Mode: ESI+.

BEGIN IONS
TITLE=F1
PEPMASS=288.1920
69.0699 2
72.0808 6 C4H10N+
86.0964 100 C5H12N+
118.0863 6 C5H12NO2+ (C8H14N2O2 lost)
129.1022 5 C6H13N2O+ (C7H13NO3 lost)
143.1179 17 C7H15N2O+ (C6H11NO3 lost)
157.0968 1
171.1128 11 C8H15N2O2+ (C5H11NO2 lost)
175.1075 15 C7H15N2O3+ (C6H11NO lost)
END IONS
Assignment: Tentatively Ile-Gly-Val, CCC(C)C(N)C(=O)NCC(=O)NC(C(=O)O)C(C)C or a related isomer (C13H25N3O4, [M+H]+). (p = 0.57). RT = 3.3 min CE 30.
Structure candidates for C13H25N3O4 [M+H]+, most likely first: Ile-Gly-Val, CCC(C)C(N)C(=O)NCC(=O)NC(C(=O)O)C(C)C 57% | Leu-Gly-Val, CC(C)CC(N)C(=O)NCC(=O)NC(C(=O)O)C(C)C 6% | not listed 37%

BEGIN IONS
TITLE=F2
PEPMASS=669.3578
86.0964 52 C5H12N+
127.0866 34 C6H11N2O+
155.0814 63 C7H11N2O2+
183.1492 53 C10H19N2O+
211.1439 43 C11H19N2O2+
238.1184 36 C11H16N3O3+
256.1292 30 C11H18N3O4+
268.1644 41 C11H20N6O2+•
286.1760 100 C13H24N3O4+
343.1974 57 C15H27N4O5+
366.1772 37 C16H24N5O5+
384.1884 30 C16H26N5O6+
442.2298 35 C19H32N5O7+
541.2993 55
END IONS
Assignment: C29H49N8O10+; most likely C29H48N8O10 as [M+H]+. No structure assigned. (p = 0.83). RT = 3.3 min CE 30.
Structure candidates for C29H48N8O10 [M+H]+, most likely first: CC(C)CC(NC(=O)C1CCCN1C(=O)CNC(=O)C(NC(=O)C1CCCN1C(=O)CNC(=O)C(C)N)C(C)O)C(=O)NCC(=O)O (in silico) 11% | not listed 89%

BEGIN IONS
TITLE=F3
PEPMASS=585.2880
70.0652 20 C4H8N+
86.0600 10 C4H8NO+
86.0964 4
155.0815 5 C7H11N2O2+
171.0764 17 C7H11N2O3+
187.0712 4
226.1186 6 C10H16N3O3+
229.1545 100 C11H21N2O3+
268.1297 6 C12H18N3O4+
286.1394 4 C12H20N3O5+
286.1755 19 C13H24N3O4+
353.2185 7 C17H29N4O4+
381.2140 3
399.2238 64 C18H31N4O6+ (C7H10N2O4 lost)
END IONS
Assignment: C25H41N6O10+; most likely C25H40N6O10 as [M+H]+. No structure assigned. (p = 0.74). RT = 3.3 min CE 30.

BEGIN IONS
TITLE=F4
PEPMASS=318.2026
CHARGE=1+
60.0444 4
70.0652 6 C4H8N+
72.0808 9 C4H10N+
86.0964 44 C5H12N+
87.0553 4
118.0862 5 C5H12NO2+
120.0807 3
129.1021 3
132.1018 4 C6H14NO2+ (C8H14N2O3 lost)
159.1127 55 C7H15N2O2+ (C7H13NO3 lost)
173.1284 100 C8H17N2O2+ (C6H11NO3 lost)
187.1077 8 C8H15N2O3+ (C6H13NO2 lost)
201.1233 11 C9H17N2O3+ (C5H11NO2 lost)
205.1180 12 C8H17N2O4+ (C6H11NO lost)
END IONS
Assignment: Tentatively Ser-Val-Leu, CC(C)CC(NC(=O)C(NC(=O)C(N)CO)C(C)C)C(=O)O or a related isomer (C14H27N3O5, [M+H]+). (p = 0.52). RT = 3.3 min CE 30.
Structure candidates for C14H27N3O5 [M+H]+, most likely first: Ser-Val-Ile, CCC(C)C(NC(=O)C(NC(=O)C(N)CO)C(C)C)C(=O)O 20% | Ser-Val-Leu, CC(C)CC(NC(=O)C(NC(=O)C(N)CO)C(C)C)C(=O)O 15% | Ser-Leu-Val, CC(C)CC(NC(=O)C(N)CO)C(=O)NC(C(=O)O)C(C)C 7% | not listed 58%

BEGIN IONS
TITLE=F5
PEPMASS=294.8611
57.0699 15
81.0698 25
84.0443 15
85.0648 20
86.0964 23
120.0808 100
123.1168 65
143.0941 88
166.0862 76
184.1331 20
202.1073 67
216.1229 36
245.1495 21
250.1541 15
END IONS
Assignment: Likely multiply charged ion. This ion alone may not settle the call. (p = 0.90) The spectrum may be mixed. RT = 3.3 min CE 30.

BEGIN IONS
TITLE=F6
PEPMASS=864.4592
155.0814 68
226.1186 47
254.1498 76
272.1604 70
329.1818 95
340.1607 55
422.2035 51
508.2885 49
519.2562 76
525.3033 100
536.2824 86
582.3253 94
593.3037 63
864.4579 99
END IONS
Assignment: By mass alone: 155.0814 C7H11N2O2+. No confident formula. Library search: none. RT = 3.3 min CE 30.

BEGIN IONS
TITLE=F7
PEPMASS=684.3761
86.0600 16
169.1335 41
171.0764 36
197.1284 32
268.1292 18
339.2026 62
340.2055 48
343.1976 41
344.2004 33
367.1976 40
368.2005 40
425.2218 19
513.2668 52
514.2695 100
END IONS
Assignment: By mass alone: 171.0764 C7H11N2O3+, 169.1335 C9H17N2O+, 86.0600 C4H8NO+. Candidate ion formulas, none certain: C39H50N5O6+ (94% of fragment height). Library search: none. RT = 3.3 min CE 30.

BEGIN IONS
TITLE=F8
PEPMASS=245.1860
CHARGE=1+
69.0699 2
86.0964 100 C5H12N+ (C7H13NO3 lost)
87.0997 1
116.0706 1
132.1019 4
199.1809 1
245.1863 2 C12H25N2O3+ precursor
END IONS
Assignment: Tentatively H-Leu-Ile-OH, CCC(C)C(NC(=O)C(N)CC(C)C)C(=O)O or a related isomer (C12H24N2O3, [M+H]+). Class: Carboxylic acids and derivatives. (p = 0.52). RT = 3.3 min CE 30.
Structure candidates for C12H24N2O3 [M+H]+, most likely first: Isoleucylisoleucine, CCC(C)C(N)C(=O)NC(C(=O)O)C(C)CC 6% | Leucylleucine, CC(C)CC(N)C(=O)NC(CC(C)C)C(=O)O 5% | H-Leu-Ile-OH, CCC(C)C(NC(=O)C(N)CC(C)C)C(=O)O 5% | H-Ile-Leu-OH, CCC(C)C(N)C(=O)NC(CC(C)C)C(=O)O 4% | not listed 80%

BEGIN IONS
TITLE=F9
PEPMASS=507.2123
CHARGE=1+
70.0652 35 C4H8N+
86.0965 2
88.0394 2
171.0764 29 C7H11N2O3+
183.1491 4
229.1546 100 C11H21N2O3+
230.1580 2
233.0590 1
251.0696 13
279.0646 15 C9H15N2O6S+
END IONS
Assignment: C20H35N4O9S+; most likely C20H34N4O9S as [M+H]+. No structure assigned. (p = 0.86). RT = 3.3 min CE 30.

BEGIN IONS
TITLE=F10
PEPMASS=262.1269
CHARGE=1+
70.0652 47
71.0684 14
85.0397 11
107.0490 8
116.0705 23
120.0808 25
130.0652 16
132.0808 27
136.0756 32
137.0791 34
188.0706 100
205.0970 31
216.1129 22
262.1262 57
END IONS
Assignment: C14H17N2O3+; most likely C14H16N2O3 as [M+H]+. No structure assigned. What was isolated is the M+1 isotope of that ion. (p = 0.78). RT = 3.3 min CE 30.

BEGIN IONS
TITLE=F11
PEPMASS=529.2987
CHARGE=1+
70.0652 9 C4H8N+
72.0808 23 C4H10N+
86.0601 22 C4H8NO+
86.0964 9 C5H12N+
143.1179 14 C7H15N2O+
171.0764 100 C7H11N2O3+
188.1028 11 C7H14N3O3+
189.1233 24 C8H17N2O3+
242.1499 37 C11H20N3O3+
246.1446 9 C10H20N3O4+
270.1448 94 C12H20N3O4+
341.1819 10 C15H25N4O5+ (C8H16N2O3 lost)
359.1926 93 C15H27N4O6+ (C8H14N2O2 lost)
412.2561 13 C19H34N5O5+ (C4H7NO3 lost)
END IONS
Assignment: C23H41N6O8+; most likely C23H40N6O8 as [M+H]+. No structure assigned. (p = 0.89). RT = 3.3 min CE 30.

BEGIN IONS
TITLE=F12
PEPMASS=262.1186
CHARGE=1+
70.0652 15 C4H8N+ (C9H8N2O3 lost)
85.0396 12 C3H5N2O+ (C10H11NO2 lost)
116.0706 19 C5H10NO2+ (C8H6N2O lost)
120.0808 19 C8H10N+ (C5H6N2O3 lost)
130.0652 13 C9H8N+ (C4H8N2O3 lost)
132.0808 26 C9H10N+ (C4H6N2O3 lost)
136.0758 9 C8H10NO+ (C5H6N2O2 lost)
137.0793 10
159.0916 6 C10H11N2+ (C3H5NO3 lost)
187.0870 8 C11H11N2O+ (C2H5NO2 lost)
188.0706 100 C11H10NO2+ (C2H6N2O lost)
205.0971 32 C11H13N2O2+ (C2H3NO lost)
216.1131 21 C12H14N3O+ (CH2O2 lost)
244.1079 6 C13H14N3O2+ (H2O lost)
END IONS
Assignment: Tentatively Glycyl-tryptophan, NCC(=O)NC(Cc1c[nH]c2ccccc12)C(=O)O or a related isomer (C13H15N3O3, [M+H]+). (p = 0.66). RT = 3.4 min CE 30.
Structure candidates for C13H15N3O3 [M+H]+, most likely first: Glycyl-tryptophan, NCC(=O)NC(Cc1c[nH]c2ccccc12)C(=O)O 66% | not listed 34%

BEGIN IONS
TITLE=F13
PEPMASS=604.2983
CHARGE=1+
70.0652 100 C4H8N+
72.0808 82 C4H10N+
116.0706 31 C5H10NO2+
136.0757 42 C8H10NO+
169.1335 45 C9H17N2O+
197.1284 59 C10H17N2O2+
227.1025 77 C10H15N2O4+
233.1284 60 C13H17N2O2+
234.1317 36
261.1233 85 C14H17N2O3+
262.1267 58
326.1710 75 C15H24N3O5+
327.1743 61 C24H23O+
490.2375 67
END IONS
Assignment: [M+H]+ of C29H41N5O9; probably beta-casochemotide-1, CC(C)C(NC(=O)C1CCCN1C(=O)C(N)Cc1ccc(O)cc1)C(=O)NC(CCC(=O)O)C(=O)N1CCCC1C(=O)O or a near isomer. Class: Polypeptides. (p = 0.73). RT = 3.4 min CE 30.
Structure candidates for C29H41N5O9 [M+H]+, most likely first: beta-casochemotide-1, CC(C)C(NC(=O)C1CCCN1C(=O)C(N)Cc1ccc(O)cc1)C(=O)NC(CCC(=O)O)C(=O)N1CCCC1C(=O)O 73% | not listed 27%

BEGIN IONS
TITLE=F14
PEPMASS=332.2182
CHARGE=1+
70.0651 3
72.0808 6 C4H10N+
74.0601 17 C3H8NO+
86.0964 100 C5H12N+
118.0865 6 C5H12NO2+
142.1226 17 C8H16NO+ (C7H14N2O4 lost)
169.1334 4
173.1284 18 C8H17N2O2+ (C7H13NO3 lost)
187.1440 68 C9H19N2O2+ (C6H11NO3 lost)
197.1283 4 C10H17N2O2+ (C5H13NO3 lost)
201.1232 9 C9H17N2O3+ (C6H13NO2 lost)
215.1390 23 C10H19N2O3+ (C5H11NO2 lost)
219.1338 61 C9H19N2O4+ (C6H11NO lost)
229.1182 4
END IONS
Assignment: Tentatively Ile-Thr-Val, CCC(C)C(N)C(=O)NC(C(=O)NC(C(=O)O)C(C)C)C(C)O or a related isomer (C15H29N3O5, [M+H]+). (p = 0.52). RT = 3.4 min CE 30.
Structure candidates for C15H29N3O5 [M+H]+, most likely first: Ile-Thr-Val, CCC(C)C(N)C(=O)NC(C(=O)NC(C(=O)O)C(C)C)C(C)O 41% | Leu-Thr-Val, CC(C)CC(N)C(=O)NC(C(=O)NC(C(=O)O)C(C)C)C(C)O 7% | not listed 52%

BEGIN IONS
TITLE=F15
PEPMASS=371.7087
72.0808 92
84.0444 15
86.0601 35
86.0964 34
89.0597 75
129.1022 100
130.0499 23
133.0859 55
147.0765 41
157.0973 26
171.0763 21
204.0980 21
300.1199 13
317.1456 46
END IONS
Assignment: Likely multiply charged ion. This ion alone may not settle the call. (p = 0.90) The spectrum may be mixed. RT = 3.4 min CE 30.

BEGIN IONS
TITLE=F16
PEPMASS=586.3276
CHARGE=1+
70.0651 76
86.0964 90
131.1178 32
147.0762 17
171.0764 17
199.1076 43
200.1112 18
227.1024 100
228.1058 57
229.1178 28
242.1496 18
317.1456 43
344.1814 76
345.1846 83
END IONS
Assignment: C26H45N6O9+; most likely C26H44N6O9 as [M+H]+. No structure assigned. What was isolated is the M+1 isotope of that ion. (p = 0.91). RT = 3.4 min CE 30.

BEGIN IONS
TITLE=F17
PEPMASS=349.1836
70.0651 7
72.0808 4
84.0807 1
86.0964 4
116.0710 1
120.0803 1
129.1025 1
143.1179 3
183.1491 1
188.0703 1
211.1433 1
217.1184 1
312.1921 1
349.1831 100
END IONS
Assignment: By mass alone: 143.1179 C7H15N2O+, 129.1025 C6H13N2O+, 116.0710 C5H10NO2+, 86.0964 C5H12N+, 84.0807 C5H10N+, 72.0808 C4H10N+, 70.0651 C4H8N+. No confident formula. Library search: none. RT = 3.4 min CE 30.

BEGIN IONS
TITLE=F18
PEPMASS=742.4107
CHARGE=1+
129.1022 6 C6H13N2O+
147.0763 29 C5H11N2O3+
157.0971 6 C7H13N2O2+
171.0763 10 C7H11N2O3+
204.0978 16 C7H14N3O4+
225.1597 10 C12H21N2O2+
285.1920 7 C13H25N4O3+
299.2076 12 C14H27N4O3+
300.1190 5 C12H18N3O6+
313.1870 22 C14H25N4O4+
317.1454 100 C12H21N4O6+
324.2280 9 C17H30N3O3+
327.2033 15
398.2771 14
END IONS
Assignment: Ion formula probably C32H56N9O11+. (p = 0.78). RT = 3.4 min CE 30.

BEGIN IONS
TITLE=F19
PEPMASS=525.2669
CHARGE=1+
70.0652 43 C4H8N+
72.0808 5 C4H10N+
86.0964 11 C5H12N+
115.0865 4
127.0866 13 C6H11N2O+
147.0764 23 C5H11N2O3+
155.0815 27 C7H11N2O2+
169.1335 4
215.1390 22 C10H19N2O3+
227.1019 9 C10H15N2O4+
244.1291 100 C10H18N3O4+
254.1499 6 C12H20N3O3+
272.1604 15 C12H22N3O4+
311.1716 5 C14H23N4O4+
END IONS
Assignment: C23H37N6O8+; most likely C23H36N6O8 as [M+H]+. No structure assigned. (p = 0.76). RT = 3.4 min CE 30.

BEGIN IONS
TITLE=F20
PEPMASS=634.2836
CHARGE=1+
70.0652 26 C4H8N+
86.0964 9 C5H12N+
120.0808 53 C8H10N+
127.0502 8 C5H7N2O2+
127.0866 12 C6H11N2O+
155.0815 27 C7H11N2O2+
187.1077 100 C8H15N2O3+
219.1128 8 C12H15N2O2+
244.1291 42 C10H18N3O4+
292.1291 9 C14H18N3O4+
315.1659 7
320.1243 19 C15H18N3O5+
363.1664 9 C17H23N4O5+
420.1877 13 C19H26N5O6+
END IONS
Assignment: Ion formula probably C28H40N7O10+. This spectrum alone may not be enough to confirm it. (p = 0.55). RT = 3.4 min CE 30.

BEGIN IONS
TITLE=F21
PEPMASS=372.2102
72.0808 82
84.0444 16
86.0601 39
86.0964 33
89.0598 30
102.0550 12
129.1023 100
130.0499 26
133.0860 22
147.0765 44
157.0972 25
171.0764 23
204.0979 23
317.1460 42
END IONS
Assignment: By mass alone: 171.0764 C7H11N2O3+, 157.0972 C7H13N2O2+, 147.0765 C5H11N2O3+, 133.0860 C6H13O3+, 130.0499 C5H8NO3+, 129.1023 C6H13N2O+, 102.0550 C4H8NO2+, 89.0598 C4H9O2+, 86.0964 C5H12N+, 86.0601 C4H8NO+, 84.0444 C4H6NO+, 72.0808 C4H10N+. No confident formula. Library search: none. The spectrum may be mixed. RT = 3.4 min CE 30.

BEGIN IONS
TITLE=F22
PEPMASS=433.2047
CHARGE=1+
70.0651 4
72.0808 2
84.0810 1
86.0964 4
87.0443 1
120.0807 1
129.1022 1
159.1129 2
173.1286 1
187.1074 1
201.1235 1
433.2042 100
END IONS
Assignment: By mass alone: 173.1286 C8H17N2O2+, 159.1129 C7H15N2O2+, 129.1022 C6H13N2O+, 120.0807 C8H10N+, 87.0443 C4H7O2+, 86.0964 C5H12N+, 84.0810 C5H10N+, 72.0808 C4H10N+, 70.0651 C4H8N+. No confident formula. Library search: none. RT = 3.4 min CE 30.

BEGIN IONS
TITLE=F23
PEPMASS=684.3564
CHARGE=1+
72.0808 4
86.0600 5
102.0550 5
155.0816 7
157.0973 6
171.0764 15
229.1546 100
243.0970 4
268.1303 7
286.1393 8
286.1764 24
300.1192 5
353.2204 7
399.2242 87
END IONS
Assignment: By mass alone: 171.0764 C7H11N2O3+, 157.0973 C7H13N2O2+, 155.0816 C7H11N2O2+, 102.0550 C4H8NO2+, 86.0600 C4H8NO+. Candidate ion formulas, none certain: C30H50N7O11+ (97% of fragment height). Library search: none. RT = 3.4 min CE 30.

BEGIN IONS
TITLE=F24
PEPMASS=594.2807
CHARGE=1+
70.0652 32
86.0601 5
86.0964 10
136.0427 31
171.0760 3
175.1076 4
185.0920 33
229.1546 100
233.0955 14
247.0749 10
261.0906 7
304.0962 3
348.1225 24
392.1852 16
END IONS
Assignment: By mass alone: 86.0964 C5H12N+, 70.0652 C4H8N+. Candidate ion formulas, none certain: C32H40N3O8+ (89% of fragment height). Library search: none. RT = 3.4 min CE 30.

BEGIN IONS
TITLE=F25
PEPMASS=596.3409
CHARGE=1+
70.0652 28 C4H8N+
86.0964 15 C5H12N+
127.0866 46 C6H11N2O+
155.0815 100 C7H11N2O2+
169.1335 20 C9H17N2O+
197.1284 25 C10H17N2O2+
226.1549 18 C11H20N3O2+
250.1549 12 C13H20N3O2+
254.1498 45 C12H20N3O3+
272.1604 57 C12H22N3O4+
325.1870 14 C15H25N4O4+
329.1819 42 C14H25N4O5+
493.3131 12 C24H41N6O5+ (C3H5NO3 lost)
596.3404 11 C27H46N7O8+ precursor
END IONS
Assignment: C27H46N7O8+; most likely C27H45N7O8 as [M+H]+. No structure assigned. (p = 0.77). RT = 3.4 min CE 30.

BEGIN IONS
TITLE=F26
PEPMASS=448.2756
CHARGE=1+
70.0652 14
72.0808 2
73.0286 4
73.0649 2
86.0965 8
87.0441 100 C4H7O2+
89.0597 21 C4H9O2+
95.0490 3
113.0597 11 C6H9O2+
120.0809 6
131.0703 13 C6H11O3+
133.0860 10 C6H13O3+
175.0977 2
187.1074 6
END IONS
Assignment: Ion formula probably C18H42NO11+. (p = 0.66). RT = 3.4 min CE 30.

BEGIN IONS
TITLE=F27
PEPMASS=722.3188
195.1129 6 C10H15N2O2+
216.0983 4
217.0815 4 C8H13N2O5+
226.1186 9 C10H16N3O3+
234.1083 4 C8H16N3O5+
267.1163 10
295.1113 6
323.1714 9 C15H23N4O4+
328.1656 7
331.1613 29 C13H23N4O6+
341.1826 4
392.1632 8 C19H26N3O4S+
428.2138 100 C18H30N5O7+
429.2167 4
END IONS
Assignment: Ion formula probably C32H48N7O10S+. (p = 0.67). RT = 3.4 min CE 30.
Structure candidates for C32H47N7O10S [M+H]+, most likely first: CS(=O)CCC(N)C(=O)NC(Cc1ccccc1)C(=O)N1CCCC1C(=O)N1CCCC1C(=O)NC(CCC(N)=O)C(=O)NC(CO)C(=O)O (in silico) 10% | not listed 90%

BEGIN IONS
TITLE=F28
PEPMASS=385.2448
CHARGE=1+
70.0652 74 C4H8N+
71.0685 17
86.0965 15 C5H12N+
87.0997 4
127.0865 14 C6H11N2O+
128.0907 5
155.0815 31 C7H11N2O2+
156.0854 15
169.1335 6 C9H17N2O+
170.1366 6
215.1390 99 C10H19N2O3+ (C8H14N2O2 lost)
216.1423 100
272.1608 19 C12H22N3O4+ (C6H11NO lost)
273.1635 30
END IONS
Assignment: C18H33N4O5+; most likely C18H32N4O5 as [M+H]+. No structure assigned. (p = 1.00). RT = 3.4 min CE 30.
Structure candidates for C18H32N4O5 [M+H]+, most likely first: CC(C)CC(N)C(=O)NCC(=O)N1CCCC1C(=O)NC(C(=O)O)C(C)C (in silico) 6% | CCC(C)C(N)C(=O)NCC(=O)N1CCCC1C(=O)NC(C(=O)O)C(C)C (in silico) 4% | not listed 90%

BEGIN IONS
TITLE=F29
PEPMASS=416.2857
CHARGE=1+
70.0652 4
72.0809 3
86.0965 8
87.0442 3
89.0597 100 C4H9O2+
110.0711 1
120.0810 1
129.1023 1
131.0700 2
133.0859 72 C6H13O3+
177.1121 16 C8H17O4+
221.1384 1
327.1996 1
371.2273 5 C16H35O9+ (C2H7N lost)
END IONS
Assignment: C18H42NO9+; most likely C18H38O9 as [M+NH4]+. No structure assigned. (p = 0.82). RT = 3.4 min CE 30.
Structure candidates for C18H38O9 [M+NH4]+, most likely first: 3,6,9,12,15,18,21,24-octaoxahexacosan-1-ol, CCOCCOCCOCCOCCOCCOCCOCCOCCO 41% | not listed 59%

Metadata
Source: Lacticaseibacillus casei
MS platform: Thermo Orbitrap Exploris 120
Sample metadata: dose: 1.5 mM; genotype: wild type; treatment: hydrogen peroxide oxidative stress; medium: MRS; material: bacterial cells; time: 2 hours; method: positive ion mode, reversed phase
Dataset: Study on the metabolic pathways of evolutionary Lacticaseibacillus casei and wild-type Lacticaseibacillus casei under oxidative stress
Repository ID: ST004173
